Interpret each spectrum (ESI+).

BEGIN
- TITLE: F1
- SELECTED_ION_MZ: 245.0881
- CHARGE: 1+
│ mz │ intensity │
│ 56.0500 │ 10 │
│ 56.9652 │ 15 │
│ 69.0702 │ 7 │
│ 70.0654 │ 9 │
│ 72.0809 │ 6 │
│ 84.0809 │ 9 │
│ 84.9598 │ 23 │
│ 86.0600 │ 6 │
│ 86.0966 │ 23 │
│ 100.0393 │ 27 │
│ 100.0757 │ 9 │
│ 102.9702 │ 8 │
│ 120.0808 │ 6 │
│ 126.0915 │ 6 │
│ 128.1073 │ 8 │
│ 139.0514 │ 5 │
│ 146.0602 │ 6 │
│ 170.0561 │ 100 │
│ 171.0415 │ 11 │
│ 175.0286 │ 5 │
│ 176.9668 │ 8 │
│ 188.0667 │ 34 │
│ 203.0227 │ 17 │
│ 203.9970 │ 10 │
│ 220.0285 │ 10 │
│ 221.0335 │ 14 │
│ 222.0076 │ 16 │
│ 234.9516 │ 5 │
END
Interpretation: Tentative composition C8H13N4O5+. Confidence 0.80. It comes off at 0.6 min.
Assigned peaks: 56.0500 = C3H6N+; 69.0702 = C5H9+; 70.0654 = C4H8N+; 72.0809 = C4H10N+; 84.0809 = C5H10N+; 86.0600 = C4H8NO+; 86.0966 = C5H12N+; 100.0393 = C4H6NO2+; 100.0757 = C5H10NO+; 126.0915 = C7H12NO+; 170.0561 = C6H8N3O3+ (loss of C2H5NO2); 188.0667 = C6H10N3O4+ (loss of C2H3NO)

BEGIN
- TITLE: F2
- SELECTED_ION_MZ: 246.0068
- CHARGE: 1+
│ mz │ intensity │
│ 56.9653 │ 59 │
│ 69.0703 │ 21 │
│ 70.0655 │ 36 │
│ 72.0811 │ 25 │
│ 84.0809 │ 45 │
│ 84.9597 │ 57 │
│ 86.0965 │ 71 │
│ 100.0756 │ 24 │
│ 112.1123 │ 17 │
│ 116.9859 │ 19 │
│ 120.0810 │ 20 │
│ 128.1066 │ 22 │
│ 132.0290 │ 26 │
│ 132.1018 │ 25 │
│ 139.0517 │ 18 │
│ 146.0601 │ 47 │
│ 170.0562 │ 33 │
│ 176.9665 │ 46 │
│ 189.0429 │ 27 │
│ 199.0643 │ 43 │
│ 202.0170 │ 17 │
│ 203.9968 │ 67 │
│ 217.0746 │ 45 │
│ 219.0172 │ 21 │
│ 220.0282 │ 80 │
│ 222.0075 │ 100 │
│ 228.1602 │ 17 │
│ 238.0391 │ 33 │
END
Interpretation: Neutral losses: C2H2O to 203.9968, CO2 to 202.0170. It comes off at 0.7 min.

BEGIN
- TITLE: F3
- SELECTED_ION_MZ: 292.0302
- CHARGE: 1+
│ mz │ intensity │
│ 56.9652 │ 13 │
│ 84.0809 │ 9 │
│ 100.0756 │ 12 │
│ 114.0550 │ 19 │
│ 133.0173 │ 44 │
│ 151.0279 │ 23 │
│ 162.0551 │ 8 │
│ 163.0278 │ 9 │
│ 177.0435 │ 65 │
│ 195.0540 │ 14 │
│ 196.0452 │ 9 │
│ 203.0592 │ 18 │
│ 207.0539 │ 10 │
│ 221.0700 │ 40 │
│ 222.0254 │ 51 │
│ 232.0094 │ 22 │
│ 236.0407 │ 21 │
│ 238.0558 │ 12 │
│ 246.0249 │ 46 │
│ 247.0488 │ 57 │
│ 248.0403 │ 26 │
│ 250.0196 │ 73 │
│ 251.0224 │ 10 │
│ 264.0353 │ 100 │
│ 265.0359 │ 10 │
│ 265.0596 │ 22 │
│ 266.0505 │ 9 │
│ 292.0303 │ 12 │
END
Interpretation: Neutral losses: CO to 264.0353, C2H2O to 250.0196, CO2 to 248.0403, CH2O2 to 246.0249. Small ions: 84.0809 C5H10N+. It comes off at 0.5 min.

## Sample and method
Species: Homo sapiens
Instrument: Q Exactive
Study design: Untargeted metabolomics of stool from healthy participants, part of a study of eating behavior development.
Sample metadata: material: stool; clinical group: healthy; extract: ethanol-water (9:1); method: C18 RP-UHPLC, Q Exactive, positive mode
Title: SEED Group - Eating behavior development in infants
